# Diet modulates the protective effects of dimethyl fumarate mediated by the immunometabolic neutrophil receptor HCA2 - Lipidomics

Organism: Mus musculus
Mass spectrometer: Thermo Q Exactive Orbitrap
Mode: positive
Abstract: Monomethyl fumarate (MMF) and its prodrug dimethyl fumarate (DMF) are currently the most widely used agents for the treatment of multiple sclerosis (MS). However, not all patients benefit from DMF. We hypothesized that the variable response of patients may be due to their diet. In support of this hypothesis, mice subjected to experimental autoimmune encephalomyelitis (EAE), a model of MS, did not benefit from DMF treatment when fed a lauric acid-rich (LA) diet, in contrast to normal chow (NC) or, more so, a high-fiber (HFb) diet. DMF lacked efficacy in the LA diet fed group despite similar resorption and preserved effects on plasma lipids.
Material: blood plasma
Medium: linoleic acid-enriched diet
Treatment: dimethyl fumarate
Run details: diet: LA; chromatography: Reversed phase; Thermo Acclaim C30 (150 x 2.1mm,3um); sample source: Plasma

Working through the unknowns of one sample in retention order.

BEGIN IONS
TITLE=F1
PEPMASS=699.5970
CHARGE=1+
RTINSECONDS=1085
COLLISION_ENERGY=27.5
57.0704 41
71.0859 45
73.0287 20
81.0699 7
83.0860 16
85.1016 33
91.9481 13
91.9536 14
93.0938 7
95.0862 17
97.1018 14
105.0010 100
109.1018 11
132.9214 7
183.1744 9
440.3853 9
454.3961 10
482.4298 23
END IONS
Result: Tentative composition C42H83O5S+. A better scan would help confirm this. (p = 0.71).
Ranked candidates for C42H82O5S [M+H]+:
octadecyl 3-(3-octadecoxy-3-oxopropyl)sulfinylpropanoate, CCCCCCCCCCCCCCCCCCOC(=O)CCS(=O)CCC(=O)OCCCCCCCCCCCCCCCCCC 0.17
something else 0.83
Peak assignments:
57.0704 = C4H9+
71.0859 = C5H11+
73.0287 = C3H5O2+
81.0699 = C6H9+
83.0860 = C6H11+
85.1016 = C6H13+
95.0862 = C7H11+
97.1018 = C7H13+
105.0010 = C3H5O2S+
109.1018 = C8H13+
183.1744 = C12H23O+

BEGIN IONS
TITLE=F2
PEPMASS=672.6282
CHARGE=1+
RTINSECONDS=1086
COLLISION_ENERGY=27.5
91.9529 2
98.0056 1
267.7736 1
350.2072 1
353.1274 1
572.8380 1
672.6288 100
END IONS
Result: Tentative composition C42H83NNaO3+. This ion alone may not settle the call.

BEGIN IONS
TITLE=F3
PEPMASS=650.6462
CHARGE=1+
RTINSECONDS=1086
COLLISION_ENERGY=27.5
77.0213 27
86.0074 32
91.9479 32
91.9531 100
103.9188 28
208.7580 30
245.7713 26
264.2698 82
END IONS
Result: Tentative composition C42H84NO3+. Some main peaks are unassigned, so the spectrum may be mixed.

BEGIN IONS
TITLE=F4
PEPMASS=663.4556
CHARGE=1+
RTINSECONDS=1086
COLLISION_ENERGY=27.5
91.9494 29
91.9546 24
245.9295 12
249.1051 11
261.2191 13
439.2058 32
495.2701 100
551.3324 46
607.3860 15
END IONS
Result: [M+H]+ of C42H63O4P; best candidate, uncertain: Tris(2,4-di-tert-butylphenyl)phosphate, CC(C)(C)c1ccc(OP(=O)(Oc2ccc(C(C)(C)C)cc2C(C)(C)C)Oc2ccc(C(C)(C)C)cc2C(C)(C)C)c(C(C)(C)C)c1. (p = 0.67).
Ranked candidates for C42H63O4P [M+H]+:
Tris(2,4-di-tert-butylphenyl)phosphate, CC(C)(C)c1ccc(OP(=O)(Oc2ccc(C(C)(C)C)cc2C(C)(C)C)Oc2ccc(C(C)(C)C)cc2C(C)(C)C)c(C(C)(C)C)c1 0.67
tris(3,5-ditert-butylphenyl) phosphate, CC(C)(C)c1cc(OP(=O)(Oc2cc(C(C)(C)C)cc(C(C)(C)C)c2)Oc2cc(C(C)(C)C)cc(C(C)(C)C)c2)cc(C(C)(C)C)c1 0.07
something else 0.26
Peak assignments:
439.2058 = C26H32O4P+
495.2701 = C30H40O4P+ loss of C12H24
551.3324 = C34H48O4P+ loss of C8H16

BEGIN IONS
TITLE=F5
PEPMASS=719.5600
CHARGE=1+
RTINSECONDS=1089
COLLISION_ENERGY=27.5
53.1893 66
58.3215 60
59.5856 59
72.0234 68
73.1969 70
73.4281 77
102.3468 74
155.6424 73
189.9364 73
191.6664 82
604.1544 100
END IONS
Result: Tentative composition C42H80KO6+. This ion alone may not settle the call. Some main peaks are unassigned, so the spectrum may be mixed.

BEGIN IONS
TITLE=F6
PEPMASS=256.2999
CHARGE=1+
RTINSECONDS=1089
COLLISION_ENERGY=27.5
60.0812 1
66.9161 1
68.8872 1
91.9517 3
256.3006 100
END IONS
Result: Tentative composition C17H38N+.

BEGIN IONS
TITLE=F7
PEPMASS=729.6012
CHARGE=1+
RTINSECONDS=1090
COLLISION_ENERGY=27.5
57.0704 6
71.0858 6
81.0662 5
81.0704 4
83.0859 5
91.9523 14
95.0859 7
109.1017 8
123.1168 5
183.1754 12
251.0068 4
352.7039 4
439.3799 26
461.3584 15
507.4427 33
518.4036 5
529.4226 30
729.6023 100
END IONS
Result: Tentative composition C44H82NaO6+.
Peak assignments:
57.0704 = C4H9+
71.0858 = C5H11+
81.0704 = C6H9+
83.0859 = C6H11+
95.0859 = C7H11+
109.1017 = C8H13+
123.1168 = C9H15+
183.1754 = C12H23O+
461.3584 = C27H50NaO4+
529.4226 = C32H58NaO4+
729.6023 = C44H82NaO6+ (precursor)

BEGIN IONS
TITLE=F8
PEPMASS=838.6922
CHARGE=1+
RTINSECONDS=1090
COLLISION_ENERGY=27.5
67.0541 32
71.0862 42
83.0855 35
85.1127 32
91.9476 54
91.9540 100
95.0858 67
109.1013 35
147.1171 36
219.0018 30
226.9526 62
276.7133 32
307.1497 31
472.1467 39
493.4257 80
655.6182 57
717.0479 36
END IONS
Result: Tentative composition C53H92NO6+. A better scan would help confirm this. (p = 0.70).
Peak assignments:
67.0541 = C5H7+
71.0862 = C5H11+
83.0855 = C6H11+
95.0858 = C7H11+
109.1013 = C8H13+
147.1171 = C11H15+
307.1497 = C24H19+
493.4257 = C31H57O4+
655.6182 = C48H79+ loss of C5H13NO6

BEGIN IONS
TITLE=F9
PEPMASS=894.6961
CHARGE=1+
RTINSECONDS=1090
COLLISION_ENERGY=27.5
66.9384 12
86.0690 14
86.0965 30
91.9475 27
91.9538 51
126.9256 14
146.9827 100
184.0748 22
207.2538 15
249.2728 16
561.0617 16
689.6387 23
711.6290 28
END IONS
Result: Probably PC 42:1, C50H98NO8P, as [M+Na]+. This ion alone may not settle the call. (p = 0.79).
Peak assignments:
86.0965 = C5H12N+
146.9827 = C2H5NaO4P+

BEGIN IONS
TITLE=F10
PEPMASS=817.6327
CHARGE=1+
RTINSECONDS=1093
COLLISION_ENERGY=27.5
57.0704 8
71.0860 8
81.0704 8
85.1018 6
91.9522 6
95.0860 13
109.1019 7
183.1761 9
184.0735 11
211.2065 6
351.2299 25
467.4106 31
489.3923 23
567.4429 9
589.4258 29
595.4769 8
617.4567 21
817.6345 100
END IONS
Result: Fragments with one fitting formula: 109.1019 C8H13+, 95.0860 C7H11+, 85.1018 C6H13+, 81.0704 C6H9+, 71.0860 C5H11+, 57.0704 C4H9+.

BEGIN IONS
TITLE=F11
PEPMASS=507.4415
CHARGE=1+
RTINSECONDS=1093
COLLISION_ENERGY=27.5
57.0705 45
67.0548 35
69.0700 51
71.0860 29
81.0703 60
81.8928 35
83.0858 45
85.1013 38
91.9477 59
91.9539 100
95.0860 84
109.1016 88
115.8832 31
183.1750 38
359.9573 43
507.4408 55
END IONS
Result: Tentative composition C32H59O4+. Possibly formed in the source. (p = 0.90).
Peak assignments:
57.0705 = C4H9+
67.0548 = C5H7+
69.0700 = C5H9+
71.0860 = C5H11+
81.0703 = C6H9+
83.0858 = C6H11+
85.1013 = C6H13+
95.0860 = C7H11+
109.1016 = C8H13+
183.1750 = C12H23O+
507.4408 = C32H59O4+ (precursor)

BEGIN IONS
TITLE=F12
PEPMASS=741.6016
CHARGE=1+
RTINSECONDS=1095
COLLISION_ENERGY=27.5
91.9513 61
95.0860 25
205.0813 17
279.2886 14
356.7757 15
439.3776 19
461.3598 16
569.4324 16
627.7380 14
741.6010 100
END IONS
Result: Composition C45H82NaO6+; not identified further. A better scan would help confirm this.

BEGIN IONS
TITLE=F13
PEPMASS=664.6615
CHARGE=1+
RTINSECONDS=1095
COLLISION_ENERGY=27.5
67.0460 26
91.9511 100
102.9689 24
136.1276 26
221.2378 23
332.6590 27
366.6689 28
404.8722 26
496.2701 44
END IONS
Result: Tentative composition C43H86NO3+. A better scan would help confirm this. Some main peaks are unassigned, so the spectrum may be mixed.

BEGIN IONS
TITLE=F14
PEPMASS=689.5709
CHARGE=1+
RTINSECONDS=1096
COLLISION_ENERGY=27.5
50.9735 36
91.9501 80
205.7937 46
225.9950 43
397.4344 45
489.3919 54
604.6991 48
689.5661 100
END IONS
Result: Tentative composition C41H78NaO6+. This ion alone may not settle the call. Some main peaks are unassigned, so the spectrum may be mixed.

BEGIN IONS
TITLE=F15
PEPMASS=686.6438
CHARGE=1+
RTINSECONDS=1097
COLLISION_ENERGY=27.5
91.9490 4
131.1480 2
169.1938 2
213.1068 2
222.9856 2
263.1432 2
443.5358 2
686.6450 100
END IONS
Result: Tentative composition C43H85NNaO3+. This ion alone may not settle the call.
